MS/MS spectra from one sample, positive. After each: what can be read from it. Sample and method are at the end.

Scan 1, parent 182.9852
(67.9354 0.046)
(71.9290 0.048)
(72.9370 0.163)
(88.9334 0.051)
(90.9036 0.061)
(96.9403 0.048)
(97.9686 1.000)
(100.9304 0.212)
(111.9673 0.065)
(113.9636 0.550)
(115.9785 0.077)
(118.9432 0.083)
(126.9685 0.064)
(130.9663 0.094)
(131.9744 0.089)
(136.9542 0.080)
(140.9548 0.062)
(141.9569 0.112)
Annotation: Reads as inorganic or metal-containing ion. It comes off at 13.9 min.

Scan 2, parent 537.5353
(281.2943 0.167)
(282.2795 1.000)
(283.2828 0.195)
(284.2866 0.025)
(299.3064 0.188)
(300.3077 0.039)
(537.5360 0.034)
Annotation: Main product ions: 299.3064 C18H39N2O+, 282.2795 C18H36NO+, 281.2943 C18H37N2+. [M+H]+ of C34H68N2O2; a weak lead is N-[2-(hexadecanoylamino)ethyl]hexadecanamide, CCCCCCCCCCCCCCCC(=O)NCCNC(=O)CCCCCCCCCCCCCCC or something close to it. Likely class: Fatty Acyls. It comes off at 12.2 min.
Possible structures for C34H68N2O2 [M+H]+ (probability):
  0.68 N-[2-(hexadecanoylamino)ethyl]hexadecanamide, CCCCCCCCCCCCCCCC(=O)NCCNC(=O)CCCCCCCCCCCCCCC
  0.32 none of these

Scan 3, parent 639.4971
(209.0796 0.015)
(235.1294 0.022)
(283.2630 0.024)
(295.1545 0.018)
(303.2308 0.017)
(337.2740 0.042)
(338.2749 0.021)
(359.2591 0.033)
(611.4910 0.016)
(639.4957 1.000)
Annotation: Peaks explained: 337.2740 C21H37O3+, 295.1545 C16H23O5+, 283.2630 C18H35O2+. Tentative composition C41H67O5+. It comes off at 11.8 min.

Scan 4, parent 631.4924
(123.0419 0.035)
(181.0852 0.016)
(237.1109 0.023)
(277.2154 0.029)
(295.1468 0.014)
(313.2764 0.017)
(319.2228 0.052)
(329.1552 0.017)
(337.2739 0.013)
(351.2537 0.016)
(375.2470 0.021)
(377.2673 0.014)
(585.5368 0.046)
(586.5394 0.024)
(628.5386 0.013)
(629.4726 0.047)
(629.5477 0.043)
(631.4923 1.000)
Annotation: Composition C37H68NaO6+; not identified further. A better scan would help confirm this. It comes off at 11.1 min.

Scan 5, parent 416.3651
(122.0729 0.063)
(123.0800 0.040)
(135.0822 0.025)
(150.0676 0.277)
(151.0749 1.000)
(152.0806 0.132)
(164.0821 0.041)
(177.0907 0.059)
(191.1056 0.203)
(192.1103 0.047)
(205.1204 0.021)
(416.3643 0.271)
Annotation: Ranked ion formulas (unconfirmed): C24H51NO2P+ 0.11. It comes off at 11.0 min.

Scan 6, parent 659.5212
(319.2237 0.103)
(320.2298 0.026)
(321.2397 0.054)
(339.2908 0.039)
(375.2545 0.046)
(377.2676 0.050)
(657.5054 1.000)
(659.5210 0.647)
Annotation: Peaks explained: 377.2676 C23H37O4+, 321.2397 C18H34NaO3+, 319.2237 C18H32NaO3+. Composition C39H72NaO6+; not identified further. It comes off at 11.2 min.

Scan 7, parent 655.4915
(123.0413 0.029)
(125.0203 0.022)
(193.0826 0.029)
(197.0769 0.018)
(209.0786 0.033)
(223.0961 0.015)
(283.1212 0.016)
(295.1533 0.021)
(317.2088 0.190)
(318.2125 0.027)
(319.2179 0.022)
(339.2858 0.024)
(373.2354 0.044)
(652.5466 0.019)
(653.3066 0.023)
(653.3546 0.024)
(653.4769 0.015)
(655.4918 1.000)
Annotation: Peaks explained: 373.2354 C21H34NaO4+, 317.2088 C18H30NaO3+, 209.0786 C9H14NaO4+, 123.0413 C5H8NaO2+. Tentative composition C39H68NaO6+. It comes off at 11.0 min.

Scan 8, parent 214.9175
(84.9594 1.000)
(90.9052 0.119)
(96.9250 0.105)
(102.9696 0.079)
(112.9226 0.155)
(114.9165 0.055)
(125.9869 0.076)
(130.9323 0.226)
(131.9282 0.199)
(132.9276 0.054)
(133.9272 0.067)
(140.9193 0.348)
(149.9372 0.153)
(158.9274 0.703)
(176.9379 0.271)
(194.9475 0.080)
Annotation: Reads as inorganic or metal-containing ion. It comes off at 13.4 min.

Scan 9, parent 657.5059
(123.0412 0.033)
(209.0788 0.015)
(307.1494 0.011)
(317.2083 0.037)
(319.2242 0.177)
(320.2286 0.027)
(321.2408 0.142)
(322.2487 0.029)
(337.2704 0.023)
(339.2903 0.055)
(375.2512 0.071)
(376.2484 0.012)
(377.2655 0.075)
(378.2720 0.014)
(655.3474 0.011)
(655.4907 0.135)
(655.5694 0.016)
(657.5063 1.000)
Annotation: Peaks explained: 377.2655 C21H38NaO4+, 321.2408 C18H34NaO3+, 319.2242 C18H32NaO3+. Ion C39H70NaO6+, likely [M+Na]+ of C39H70O6; structure open. It comes off at 11.2 min.

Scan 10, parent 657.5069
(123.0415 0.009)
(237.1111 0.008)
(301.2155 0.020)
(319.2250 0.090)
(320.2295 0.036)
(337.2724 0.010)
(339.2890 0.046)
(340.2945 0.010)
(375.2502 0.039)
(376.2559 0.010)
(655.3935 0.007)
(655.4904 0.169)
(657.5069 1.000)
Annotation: Main product ions: 375.2502 C21H36NaO4+, 339.2890 C21H39O3+, 319.2250 C18H32NaO3+, 301.2155 C20H29O2+. Composition C39H70NaO6+; not identified further. It comes off at 10.9 min.

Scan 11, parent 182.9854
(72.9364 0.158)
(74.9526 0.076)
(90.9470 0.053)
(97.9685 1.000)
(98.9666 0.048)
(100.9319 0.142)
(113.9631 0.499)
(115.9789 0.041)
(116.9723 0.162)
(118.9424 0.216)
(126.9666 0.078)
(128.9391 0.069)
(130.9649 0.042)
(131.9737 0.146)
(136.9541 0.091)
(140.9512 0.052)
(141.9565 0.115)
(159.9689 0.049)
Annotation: Reads as inorganic or metal-containing ion. It comes off at 13.5 min.

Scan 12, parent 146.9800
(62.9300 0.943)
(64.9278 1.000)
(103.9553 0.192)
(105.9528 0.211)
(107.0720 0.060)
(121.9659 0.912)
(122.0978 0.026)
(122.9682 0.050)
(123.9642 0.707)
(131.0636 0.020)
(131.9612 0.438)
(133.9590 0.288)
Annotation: Reads as inorganic or metal-containing ion. It comes off at 13.1 min.

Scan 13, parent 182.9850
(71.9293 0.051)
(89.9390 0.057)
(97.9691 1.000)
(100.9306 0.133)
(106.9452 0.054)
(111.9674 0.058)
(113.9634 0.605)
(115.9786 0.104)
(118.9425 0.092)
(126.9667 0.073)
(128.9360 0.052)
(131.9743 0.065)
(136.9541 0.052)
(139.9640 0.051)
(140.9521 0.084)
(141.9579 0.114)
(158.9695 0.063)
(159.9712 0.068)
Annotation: Reads as inorganic or metal-containing ion. It comes off at 13.9 min.

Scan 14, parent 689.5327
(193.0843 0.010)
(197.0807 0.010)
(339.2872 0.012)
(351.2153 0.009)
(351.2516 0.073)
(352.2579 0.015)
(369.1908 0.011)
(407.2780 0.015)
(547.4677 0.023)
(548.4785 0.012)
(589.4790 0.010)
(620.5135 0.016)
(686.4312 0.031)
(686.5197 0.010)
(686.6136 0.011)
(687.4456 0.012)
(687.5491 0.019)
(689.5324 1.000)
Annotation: Tentative composition C40H74NaO7+. It comes off at 11.0 min.

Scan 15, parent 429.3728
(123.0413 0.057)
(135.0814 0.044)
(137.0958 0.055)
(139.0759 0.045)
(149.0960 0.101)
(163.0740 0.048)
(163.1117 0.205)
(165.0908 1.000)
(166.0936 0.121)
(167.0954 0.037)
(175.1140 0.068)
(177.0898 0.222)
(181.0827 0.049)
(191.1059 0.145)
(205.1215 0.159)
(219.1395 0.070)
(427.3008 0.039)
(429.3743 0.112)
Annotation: Main product ions: 205.1215 C13H17O2+, 191.1059 C12H15O2+, 165.0908 C10H13O2+, 163.1117 C11H15O+, 149.0960 C10H13O+, 137.0958 C9H13O+. Ion C29H49O2+, likely [M+H]+ of C29H48O2; structure open. Likely class: Prenol lipids. It comes off at 11.2 min.
Possible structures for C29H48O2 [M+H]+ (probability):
  0.30 C=C(C)CCCC(C)CCCC(C)CCCC1(C)CCc2c(C)c(O)c(C)c(C)c2O1
  0.03 C=C(C)C(CCC(C)CCCC(C)C)CCC1(C)CCc2c(C)c(O)c(C)c(C)c2O1
  0.67 none of these

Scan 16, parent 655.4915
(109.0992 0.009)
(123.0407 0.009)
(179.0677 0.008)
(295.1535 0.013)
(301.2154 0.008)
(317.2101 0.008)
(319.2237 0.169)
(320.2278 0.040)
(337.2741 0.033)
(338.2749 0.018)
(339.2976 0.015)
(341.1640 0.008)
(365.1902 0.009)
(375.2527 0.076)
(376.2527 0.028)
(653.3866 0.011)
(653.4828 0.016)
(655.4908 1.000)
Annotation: Ion C39H68NaO6+, likely [M+Na]+ of C39H68O6; structure open. It comes off at 10.9 min.

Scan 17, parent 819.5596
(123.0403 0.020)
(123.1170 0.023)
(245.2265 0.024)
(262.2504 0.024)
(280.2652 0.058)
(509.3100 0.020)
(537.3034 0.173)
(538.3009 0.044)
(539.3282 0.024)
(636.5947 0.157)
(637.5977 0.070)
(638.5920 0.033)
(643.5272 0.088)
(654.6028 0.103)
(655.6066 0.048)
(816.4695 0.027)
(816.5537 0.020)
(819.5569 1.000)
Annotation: Neutral losses: C6H8O6 to 643.5272. Low-mass fragments fit 123.1170 C9H15+. It comes off at 11.6 min.

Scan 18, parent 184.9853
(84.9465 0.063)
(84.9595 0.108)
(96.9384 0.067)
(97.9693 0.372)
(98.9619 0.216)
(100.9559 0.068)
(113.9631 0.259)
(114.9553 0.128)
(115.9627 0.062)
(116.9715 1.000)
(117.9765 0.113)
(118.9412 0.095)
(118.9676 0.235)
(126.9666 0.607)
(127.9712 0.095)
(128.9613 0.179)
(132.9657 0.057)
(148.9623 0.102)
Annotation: Reads as inorganic or metal-containing ion. It comes off at 13.3 min.

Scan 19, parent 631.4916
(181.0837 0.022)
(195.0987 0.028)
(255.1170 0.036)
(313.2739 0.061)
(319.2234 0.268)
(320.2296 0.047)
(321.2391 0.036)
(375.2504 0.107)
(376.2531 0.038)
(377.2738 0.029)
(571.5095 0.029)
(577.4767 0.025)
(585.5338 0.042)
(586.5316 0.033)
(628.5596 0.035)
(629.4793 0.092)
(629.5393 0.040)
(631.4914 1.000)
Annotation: Fragments: 375.2504 C21H36NaO4+, 319.2234 C18H32NaO3+, 313.2739 C19H37O3+. Tentative composition C37H68NaO6+. Likely class: Glycerolipids. It comes off at 11.1 min.

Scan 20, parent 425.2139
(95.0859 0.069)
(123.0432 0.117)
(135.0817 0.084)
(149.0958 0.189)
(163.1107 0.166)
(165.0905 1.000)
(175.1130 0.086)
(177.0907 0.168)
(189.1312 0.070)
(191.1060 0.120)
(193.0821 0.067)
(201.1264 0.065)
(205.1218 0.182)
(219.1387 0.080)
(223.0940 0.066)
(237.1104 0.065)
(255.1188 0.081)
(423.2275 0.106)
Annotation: Low-mass fragments fit 149.0958 C10H13O+, 95.0859 C7H11+. It comes off at 11.0 min.

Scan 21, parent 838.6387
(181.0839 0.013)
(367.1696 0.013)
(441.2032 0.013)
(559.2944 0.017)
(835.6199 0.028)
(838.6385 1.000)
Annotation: Tentative composition C46H89NNaO10+. Another ion of the same compound would help confirm this. It comes off at 11.5 min.

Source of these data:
Source given for the study: food metagenome
MS platform: maXis
Preparation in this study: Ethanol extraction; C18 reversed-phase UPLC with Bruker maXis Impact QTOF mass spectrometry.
Extract: ethanol
Material: food
Method: C18 RP-UPLC, Bruker maXis Impact QTOF
Data set: ONR - Human Diet - QTOF
Keywords: food
